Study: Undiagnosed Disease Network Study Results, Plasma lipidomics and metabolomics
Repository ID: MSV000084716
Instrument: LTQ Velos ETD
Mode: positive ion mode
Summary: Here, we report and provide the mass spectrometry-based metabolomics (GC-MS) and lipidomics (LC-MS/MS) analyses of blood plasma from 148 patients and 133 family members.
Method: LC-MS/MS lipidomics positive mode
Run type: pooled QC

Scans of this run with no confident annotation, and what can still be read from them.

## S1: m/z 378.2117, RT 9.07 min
tall, 50-100% at m/z 97.0644 [C6H9O+] 99.0435 [C5H7O2+].
medium, 10-50% at m/z 95.0853 [C7H11+] 101.0596 [C5H9O2+] 107.0832 113.0594 [C6H9O2+] 115.0750 [C6H11O2+] 123.0802 [C8H11O+] 131.0689 136.0417 141.0907 [C8H13O2+] 153.0907 [C9H13O2+] 154.8352 184.0473 360.2865.
Assignment: Tentative composition C17H32NO8+. The call may need more than this one scan.

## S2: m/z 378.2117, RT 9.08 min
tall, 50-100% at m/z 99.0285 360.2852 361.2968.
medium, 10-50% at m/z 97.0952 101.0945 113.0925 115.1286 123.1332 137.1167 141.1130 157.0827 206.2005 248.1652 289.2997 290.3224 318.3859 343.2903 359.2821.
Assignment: Fragments with one fitting formula: 141.1130 C6H13N4+.

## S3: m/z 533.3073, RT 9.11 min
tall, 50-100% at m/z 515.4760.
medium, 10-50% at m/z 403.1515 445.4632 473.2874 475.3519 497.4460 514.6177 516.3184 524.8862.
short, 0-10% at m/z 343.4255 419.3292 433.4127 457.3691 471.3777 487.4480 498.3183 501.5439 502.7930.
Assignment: Tentative composition C30H45O8+. A better scan would help confirm this. Much of the strong signal is not assigned to this ion.

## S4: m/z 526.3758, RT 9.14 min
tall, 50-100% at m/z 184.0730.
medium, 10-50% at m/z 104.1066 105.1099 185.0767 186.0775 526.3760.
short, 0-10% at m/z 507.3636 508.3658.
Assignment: Tentative composition C26H55NO7P+. The selected precursor is its M+2 isotope peak.

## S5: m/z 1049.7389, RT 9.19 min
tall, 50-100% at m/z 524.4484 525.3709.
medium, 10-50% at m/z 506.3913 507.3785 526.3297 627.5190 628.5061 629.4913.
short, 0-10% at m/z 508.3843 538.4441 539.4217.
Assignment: Tentative composition C52H109N2O14P2+. The selected precursor is its M+2 isotope peak.

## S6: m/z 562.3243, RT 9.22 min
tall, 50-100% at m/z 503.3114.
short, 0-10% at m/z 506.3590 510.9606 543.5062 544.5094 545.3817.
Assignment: Tentatively the lipid LPC 18:0 (C26H54NO7P, [M+K]+). A better scan would help confirm this.

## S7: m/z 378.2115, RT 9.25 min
tall, 50-100% at m/z 97.0644 [C6H9O+] 99.0437 [C5H7O2+] 101.0595 [C5H9O2+].
medium, 10-50% at m/z 95.0854 [C7H11+] 109.1000 113.0593 [C6H9O2+] 115.0753 [C6H11O2+] 123.0806 [C8H11O+] 131.0706 [C6H11O3+] 141.0918 [C8H13O2+] 142.0987 166.9093 195.1277 210.1368 218.8195 228.1765 280.0697.
Assignment: Tentative composition C17H32NO8+. The call may need more than this one scan.

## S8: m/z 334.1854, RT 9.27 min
tall, 50-100% at m/z 97.0643 [C6H9O+] 99.0435 [C5H7O2+] 101.0593 [C5H9O2+] 113.0594 [C6H9O2+] 115.0755 [C6H11O2+] 169.0857 [C9H13O3+] 215.1273 [C11H19O4+].
medium, 10-50% at m/z 109.0649 [C7H9O+] 111.0802 [C7H11O+] 123.0803 [C8H11O+] 127.0750 [C7H11O2+] 131.0701 [C6H11O3+] 134.8250 157.0856 [C8H13O3+] 162.0458 239.2533 316.1896 316.2247.
Assignment: Tentative composition C15H28NO7+. The call may need more than this one scan.

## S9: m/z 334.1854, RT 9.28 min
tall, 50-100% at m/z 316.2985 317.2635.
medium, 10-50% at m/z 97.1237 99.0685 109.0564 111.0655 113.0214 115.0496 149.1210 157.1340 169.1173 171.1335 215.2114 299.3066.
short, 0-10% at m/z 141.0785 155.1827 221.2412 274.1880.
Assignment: Fragments with one fitting formula: 157.1340 C8H17N2O+, 115.0496 C4H7N2O2+.

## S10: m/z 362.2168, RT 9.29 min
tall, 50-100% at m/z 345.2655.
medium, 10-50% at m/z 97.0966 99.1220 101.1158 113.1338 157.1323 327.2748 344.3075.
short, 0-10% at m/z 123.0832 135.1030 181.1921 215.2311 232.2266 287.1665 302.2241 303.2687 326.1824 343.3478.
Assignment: Composition C17H32NO7+; not identified further. A better scan would help confirm this.

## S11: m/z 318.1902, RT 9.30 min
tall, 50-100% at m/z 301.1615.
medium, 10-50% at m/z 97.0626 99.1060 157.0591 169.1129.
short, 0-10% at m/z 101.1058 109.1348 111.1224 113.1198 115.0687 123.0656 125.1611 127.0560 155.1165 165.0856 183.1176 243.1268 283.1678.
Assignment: Tentative composition C15H28NO6+. A better scan would help confirm this.

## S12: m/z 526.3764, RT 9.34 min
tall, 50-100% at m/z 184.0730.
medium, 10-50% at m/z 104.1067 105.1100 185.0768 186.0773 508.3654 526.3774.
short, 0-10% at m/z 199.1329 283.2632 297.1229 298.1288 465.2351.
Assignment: Composition C26H55NO7P+; not identified further. Likely class: Glycerophospholipids. The selected precursor is its M+2 isotope peak.

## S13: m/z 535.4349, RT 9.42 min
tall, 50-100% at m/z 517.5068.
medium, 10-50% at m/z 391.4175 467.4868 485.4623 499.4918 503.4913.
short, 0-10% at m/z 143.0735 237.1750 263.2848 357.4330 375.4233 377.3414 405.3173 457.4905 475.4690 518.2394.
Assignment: Tentative composition C33H59O5+. A better scan would help confirm this. Much of the strong signal is not assigned to this ion.

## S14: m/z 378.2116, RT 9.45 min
tall, 50-100% at m/z 97.0645 [C6H9O+] 99.0437 [C5H7O2+] 142.0985.
medium, 10-50% at m/z 93.0984 95.0849 [C7H11+] 99.0599 101.0591 [C5H9O2+] 111.0798 [C7H11O+] 113.0591 [C6H9O2+] 115.0751 [C6H11O2+] 123.0803 [C8H11O+] 131.0708 [C6H11O3+] 137.9538 141.0907 [C8H13O2+] 175.0201 189.8533 224.1283 360.2415.
Assignment: Tentative composition C17H32NO8+. The call may need more than this one scan.

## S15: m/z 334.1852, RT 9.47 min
tall, 50-100% at m/z 97.0644 [C6H9O+] 99.0436 [C5H7O2+] 215.1277 [C11H19O4+].
medium, 10-50% at m/z 95.0852 [C7H11+] 101.0593 [C5H9O2+] 109.0642 [C7H9O+] 111.0807 [C7H11O+] 113.0594 [C6H9O2+] 115.0751 [C6H11O2+] 123.0803 [C8H11O+] 131.0699 [C6H11O3+] 169.0863 [C9H13O3+] 171.1026 181.9516 213.7799 233.9144.
short, 0-10% at m/z 161.8569 327.1982.
Assignment: Tentative composition C15H28NO7+. The call may need more than this one scan.

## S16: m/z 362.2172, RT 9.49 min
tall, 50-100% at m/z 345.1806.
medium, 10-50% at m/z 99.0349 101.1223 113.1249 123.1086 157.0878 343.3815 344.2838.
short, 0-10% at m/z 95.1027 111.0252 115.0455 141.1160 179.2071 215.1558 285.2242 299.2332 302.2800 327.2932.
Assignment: Tentative composition C17H32NO7+. A better scan would help confirm this.

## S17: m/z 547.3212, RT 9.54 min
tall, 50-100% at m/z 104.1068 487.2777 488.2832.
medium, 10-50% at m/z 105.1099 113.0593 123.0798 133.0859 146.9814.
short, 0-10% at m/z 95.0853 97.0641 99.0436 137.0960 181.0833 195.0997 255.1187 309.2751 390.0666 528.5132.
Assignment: Fragments with one fitting formula: 137.0960 C9H13O+, 133.0859 C6H13O3+, 104.1068 C5H14NO+, 95.0853 C7H11+. Commonly read as 133.0859 (polyethylene glycol unit), 104.1068 (choline), though other structures fit.

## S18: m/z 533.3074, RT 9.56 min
tall, 50-100% at m/z 97.0642 [C6H9O+] 99.0443 [C5H7O2+] 109.1006 [C8H13+] 113.0596 [C6H9O2+] 123.0412 [C5H8NaO2+] 123.0807 [C8H11O+] 137.0570 [C6H10NaO2+] 255.1199 [C11H20NaO5+] 265.2161 [C17H29O2+] 279.2301 497.4362 515.4502.
medium, 10-50% at m/z 95.0858 [C7H11+] 111.0811 [C7H11O+] 123.1164 [C9H15+] 251.1988 [C14H28NaO2+] 445.4040 515.3970.
Assignment: Tentative composition C28H46NaO8+. A better scan would help confirm this.

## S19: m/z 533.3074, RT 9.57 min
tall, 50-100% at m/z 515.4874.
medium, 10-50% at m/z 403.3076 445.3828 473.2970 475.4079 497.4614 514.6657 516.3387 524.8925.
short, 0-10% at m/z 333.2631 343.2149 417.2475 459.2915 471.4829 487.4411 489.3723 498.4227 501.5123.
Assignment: Tentative composition C30H45O8+. A better scan would help confirm this. Much of the strong signal is not assigned to this ion.

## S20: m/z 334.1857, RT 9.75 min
tall, 50-100% at m/z 97.0643 [C6H9O+] 99.0437 [C5H7O2+] 101.0596 [C5H9O2+] 115.0751 [C6H11O2+] 131.0701 [C6H11O3+] 215.1281 [C11H19O4+].
medium, 10-50% at m/z 95.0848 [C7H11+] 109.0639 [C7H9O+] 111.0436 [C6H7O2+] 111.0792 113.0596 [C6H9O2+] 123.0805 [C8H11O+] 125.0595 [C7H9O2+] 169.0854 [C9H13O3+] 184.0382 269.0432 316.1932 316.2253.
Assignment: C15H28NO7+; most likely C15H24O7 as [M+NH4]+. No structure assigned. A better scan would help confirm this.

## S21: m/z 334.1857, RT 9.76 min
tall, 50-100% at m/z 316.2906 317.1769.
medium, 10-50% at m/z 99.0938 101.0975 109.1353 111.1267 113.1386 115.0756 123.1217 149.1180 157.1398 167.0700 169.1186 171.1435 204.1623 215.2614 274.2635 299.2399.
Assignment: Composition C15H28NO7+; not identified further. A better scan would help confirm this. Much of the strong signal is not assigned to this ion.

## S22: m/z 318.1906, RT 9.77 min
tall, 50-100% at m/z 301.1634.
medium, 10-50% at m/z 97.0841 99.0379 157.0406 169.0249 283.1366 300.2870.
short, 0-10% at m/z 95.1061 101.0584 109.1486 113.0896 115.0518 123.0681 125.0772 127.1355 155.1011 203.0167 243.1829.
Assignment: Tentative composition C15H28NO6+. A better scan would help confirm this. Much of the strong signal is not assigned to this ion.

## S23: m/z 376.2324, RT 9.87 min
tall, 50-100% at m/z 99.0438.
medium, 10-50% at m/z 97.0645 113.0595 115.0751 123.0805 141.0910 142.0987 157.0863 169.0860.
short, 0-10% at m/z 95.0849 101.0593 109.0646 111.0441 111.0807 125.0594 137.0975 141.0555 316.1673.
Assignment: Formula candidates: C18H34NO7+ (88% of fragment height). Assuming C18H34NO7+: main product ions: 169.0860 C9H13O3+, 157.0863 C8H13O3+, 141.0910 C8H13O2+, 125.0594 C7H9O2+, 123.0805 C8H11O+, 115.0751 C6H11O2+, 113.0595 C6H9O2+, 111.0807 C7H11O+, 111.0441 C6H7O2+, 109.0646 C7H9O+, 101.0593 C5H9O2+, 99.0438 C5H7O2+, 97.0645 C6H9O+, 95.0849 C7H11+.

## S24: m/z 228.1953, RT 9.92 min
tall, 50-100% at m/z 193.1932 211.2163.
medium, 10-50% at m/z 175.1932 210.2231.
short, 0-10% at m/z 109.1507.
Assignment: Tentative composition C13H26NO2+. Much of the strong signal is not assigned to this ion.

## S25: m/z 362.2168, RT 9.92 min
tall, 50-100% at m/z 97.0644 [C6H9O+] 99.0436 [C5H7O2+].
medium, 10-50% at m/z 91.0541 [C7H7+] 95.0851 [C7H11+] 101.0592 [C5H9O2+] 111.0801 [C7H11O+] 113.0595 [C6H9O2+] 115.0748 [C6H11O2+] 123.0803 [C8H11O+] 131.0701 [C6H11O3+] 132.1382 137.0954 [C9H13O+] 139.0747 [C8H11O2+] 141.0916 [C8H13O2+] 157.0858 [C8H13O3+].
short, 0-10% at m/z 105.9108 120.9837 344.2627.
Assignment: C17H32NO7+; most likely C17H28O7 as [M+NH4]+. No structure assigned.
